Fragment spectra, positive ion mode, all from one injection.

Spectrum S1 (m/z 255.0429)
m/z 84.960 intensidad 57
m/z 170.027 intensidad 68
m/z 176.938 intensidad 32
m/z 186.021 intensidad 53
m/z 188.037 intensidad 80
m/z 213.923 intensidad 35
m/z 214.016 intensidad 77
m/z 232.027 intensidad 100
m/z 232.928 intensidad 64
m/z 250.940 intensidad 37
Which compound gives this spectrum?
Probably not a sample metabolite as such: iron adduct ion, FeC10H14N3Na+. Eluted at 1.0 min.

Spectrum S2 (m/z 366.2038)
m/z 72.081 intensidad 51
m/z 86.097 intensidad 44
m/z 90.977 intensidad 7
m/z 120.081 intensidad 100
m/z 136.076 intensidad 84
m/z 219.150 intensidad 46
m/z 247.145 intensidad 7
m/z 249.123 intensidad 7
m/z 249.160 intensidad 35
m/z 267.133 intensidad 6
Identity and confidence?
Main product ions: 219.150 C13H19N2O+, 136.076 C8H10NO+, 120.081 C8H10N+, 72.081 C4H10N+. Likely formula C18H27N3O5 ([M+H]+, ion C18H28N3O5+). Likely class: Polypeptides. Eluted at 1.4 min.
Ranked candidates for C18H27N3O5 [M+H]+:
- 30% Val-Phe-Thr, CC(C)C(N)C(=O)NC(Cc1ccccc1)C(=O)NC(C(=O)O)C(C)O
- 3% Phe-Val-Thr, CC(C)C(NC(=O)C(N)Cc1ccccc1)C(=O)NC(C(=O)O)C(C)O
- 67% none of these

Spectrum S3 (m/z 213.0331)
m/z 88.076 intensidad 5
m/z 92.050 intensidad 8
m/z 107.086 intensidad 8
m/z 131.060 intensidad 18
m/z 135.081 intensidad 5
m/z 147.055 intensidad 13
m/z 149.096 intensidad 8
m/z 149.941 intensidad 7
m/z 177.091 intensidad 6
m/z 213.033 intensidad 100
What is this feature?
Peaks explained: 147.055 C8H7N2O+, 131.060 C8H7N2+, 92.050 C6H6N+. Likely formula C8H8N2O3S ([M+H]+, ion C8H9N2O3S+). Eluted at 1.6 min.

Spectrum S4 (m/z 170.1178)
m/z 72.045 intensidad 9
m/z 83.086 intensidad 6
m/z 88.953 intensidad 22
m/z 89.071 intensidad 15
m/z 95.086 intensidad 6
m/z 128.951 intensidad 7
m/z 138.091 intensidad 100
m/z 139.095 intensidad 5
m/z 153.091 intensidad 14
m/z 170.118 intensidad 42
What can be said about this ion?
Fragment formulas: 153.091 C9H13O2+, 138.091 C8H12NO+. Likely formula C9H15NO2 ([M+H]+, ion C9H16NO2+). Eluted at 2.3 min.

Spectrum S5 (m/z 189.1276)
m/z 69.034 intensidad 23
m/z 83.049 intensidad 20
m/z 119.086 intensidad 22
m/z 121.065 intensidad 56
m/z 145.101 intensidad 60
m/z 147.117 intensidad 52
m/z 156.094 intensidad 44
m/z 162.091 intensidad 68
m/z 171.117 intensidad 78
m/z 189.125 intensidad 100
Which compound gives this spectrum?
Mass differences fit H2O to 171.117, C2H2O to 147.117, C5H8 to 121.065. Small ions: 171.117 C13H15+, 147.117 C11H15+, 145.101 C11H13+, 119.086 C9H11+, 69.034 C4H5O+. Eluted at 2.3 min.

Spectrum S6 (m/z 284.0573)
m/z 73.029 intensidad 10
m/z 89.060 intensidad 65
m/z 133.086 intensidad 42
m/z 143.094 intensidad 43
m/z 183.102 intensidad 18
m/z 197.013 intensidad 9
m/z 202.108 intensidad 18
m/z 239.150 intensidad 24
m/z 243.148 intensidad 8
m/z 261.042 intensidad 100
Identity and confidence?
Small ions: 89.060 C4H9O2+, 73.029 C3H5O2+. Commonly read as 89.060 (polyethylene glycol unit), though other structures fit. Eluted at 2.4 min.

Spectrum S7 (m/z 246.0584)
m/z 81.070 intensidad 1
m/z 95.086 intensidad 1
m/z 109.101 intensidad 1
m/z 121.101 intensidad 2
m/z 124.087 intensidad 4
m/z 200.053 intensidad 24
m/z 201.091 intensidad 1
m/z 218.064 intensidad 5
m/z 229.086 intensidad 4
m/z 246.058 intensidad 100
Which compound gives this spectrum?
Peaks explained: 218.064 C12H12NOS+, 200.053 C12H10NS+. Likely formula C13H11NO2S ([M+H]+, ion C13H12NO2S+). Eluted at 3.0 min.

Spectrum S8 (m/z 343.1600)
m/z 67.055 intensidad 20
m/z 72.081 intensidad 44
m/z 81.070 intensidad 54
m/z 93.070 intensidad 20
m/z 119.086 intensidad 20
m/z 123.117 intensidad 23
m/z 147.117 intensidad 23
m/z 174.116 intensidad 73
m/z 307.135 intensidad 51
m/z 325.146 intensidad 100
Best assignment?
Small ions: 123.117 C9H15+, 119.086 C9H11+, 93.070 C7H9+, 81.070 C6H9+, 72.081 C4H10N+, 67.055 C5H7+. Eluted at 3.2 min.

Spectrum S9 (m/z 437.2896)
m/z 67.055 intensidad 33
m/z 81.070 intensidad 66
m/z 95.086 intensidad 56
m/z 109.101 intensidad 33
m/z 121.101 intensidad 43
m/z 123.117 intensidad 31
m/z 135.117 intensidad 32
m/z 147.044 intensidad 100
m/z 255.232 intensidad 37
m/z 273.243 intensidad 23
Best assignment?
Main product ions: 147.044 C9H7O2+, 95.086 C7H11+, 81.070 C6H9+. Likely formula C25H40O6 ([M+H]+, ion C25H41O6+). Eluted at 3.3 min.
Ranked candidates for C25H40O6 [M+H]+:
- 15% O=C(C=Cc1ccc(O)cc1)OC(CCCCCCO)CCCCCCCC(O)CO (in silico)
- 85% none of these

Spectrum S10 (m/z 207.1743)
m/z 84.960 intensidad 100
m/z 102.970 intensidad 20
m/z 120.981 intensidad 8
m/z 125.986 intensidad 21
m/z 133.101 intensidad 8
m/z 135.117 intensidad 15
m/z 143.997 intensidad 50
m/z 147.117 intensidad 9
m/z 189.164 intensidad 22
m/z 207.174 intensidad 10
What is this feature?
Assigned ions: 189.164 C14H21+, 147.117 C11H15+, 135.117 C10H15+, 133.101 C10H13+. The ion is C14H23O+. Much of the strong signal is not assigned to this ion. Eluted at 3.3 min.

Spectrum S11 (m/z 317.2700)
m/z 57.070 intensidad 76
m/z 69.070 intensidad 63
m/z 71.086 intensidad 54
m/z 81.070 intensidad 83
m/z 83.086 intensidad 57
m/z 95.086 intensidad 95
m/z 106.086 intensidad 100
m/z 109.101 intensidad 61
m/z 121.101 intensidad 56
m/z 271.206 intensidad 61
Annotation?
Assigned ions: 95.086 C7H11+, 81.070 C6H9+, 57.070 C4H9+. The ion is C18H37O4+. Eluted at 4.1 min.

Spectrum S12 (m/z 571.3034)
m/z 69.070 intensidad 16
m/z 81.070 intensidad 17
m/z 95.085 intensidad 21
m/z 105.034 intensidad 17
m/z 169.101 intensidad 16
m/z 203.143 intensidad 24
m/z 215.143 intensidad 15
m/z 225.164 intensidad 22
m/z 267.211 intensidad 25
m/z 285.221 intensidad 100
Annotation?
Likely formula C31H48O6S ([M+Na]+, ion C31H48NaO6S+). This scan alone may not settle the call. Eluted at 4.7 min.
Ranked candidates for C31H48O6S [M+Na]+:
- 15% halisulfate 1, CC(=CCc1cc(O)ccc1O)CCCC(C)C(CC1C(C)=CCC2C(C)(C)CCCC12C)OS(=O)(=O)O
- 85% none of these

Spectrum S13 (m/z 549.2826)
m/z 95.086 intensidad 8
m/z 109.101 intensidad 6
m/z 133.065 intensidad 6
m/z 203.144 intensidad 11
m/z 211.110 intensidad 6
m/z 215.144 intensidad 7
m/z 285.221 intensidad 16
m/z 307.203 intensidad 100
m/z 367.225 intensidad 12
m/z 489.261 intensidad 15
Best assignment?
Fragments: 489.261 C29H38NaO5+, 307.203 C20H28NaO+, 285.221 C20H29O+, 215.144 C15H19O+, 203.144 C14H19O+, 95.086 C7H11+. Ion formula probably C31H42NaO7+. Eluted at 4.7 min.

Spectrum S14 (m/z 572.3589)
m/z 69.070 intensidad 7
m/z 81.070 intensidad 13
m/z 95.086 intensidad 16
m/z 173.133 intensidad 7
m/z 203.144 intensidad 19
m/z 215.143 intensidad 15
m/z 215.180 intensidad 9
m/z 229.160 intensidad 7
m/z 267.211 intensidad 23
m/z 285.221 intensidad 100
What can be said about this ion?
Candidate ion formulas, none certain: C33H50NO7+ (93% of fragment height). Assuming C33H50NO7+: assigned ions: 285.221 C20H29O+, 267.211 C20H27+, 203.144 C14H19O+, 95.086 C7H11+. Eluted at 4.7 min.

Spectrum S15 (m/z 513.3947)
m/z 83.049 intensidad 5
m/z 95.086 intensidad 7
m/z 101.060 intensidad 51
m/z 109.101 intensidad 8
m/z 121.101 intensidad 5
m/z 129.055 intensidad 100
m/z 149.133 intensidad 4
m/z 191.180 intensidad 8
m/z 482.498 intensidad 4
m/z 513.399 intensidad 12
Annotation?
Main product ions: 191.180 C14H23+, 129.055 C6H9O3+, 109.101 C8H13+, 101.060 C5H9O2+, 95.086 C7H11+, 83.049 C5H7O+. Ion formula probably C33H53O4+. Eluted at 6.0 min.

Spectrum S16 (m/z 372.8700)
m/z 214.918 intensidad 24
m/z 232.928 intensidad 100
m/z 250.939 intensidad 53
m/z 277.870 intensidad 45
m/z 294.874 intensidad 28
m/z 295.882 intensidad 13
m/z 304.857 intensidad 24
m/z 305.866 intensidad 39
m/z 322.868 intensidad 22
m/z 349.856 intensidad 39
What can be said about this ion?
Likely inorganic or metal-containing ion. Eluted at 8.5 min.

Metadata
Source given for the study: environmental samples
Acquired on: Q Exactive
Preparation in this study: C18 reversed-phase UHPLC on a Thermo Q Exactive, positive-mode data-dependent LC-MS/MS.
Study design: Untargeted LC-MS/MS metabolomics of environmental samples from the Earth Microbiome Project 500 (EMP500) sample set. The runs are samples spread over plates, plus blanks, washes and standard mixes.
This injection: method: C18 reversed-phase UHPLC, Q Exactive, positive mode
Dataset: EMP 500 Metabolomics
Accession: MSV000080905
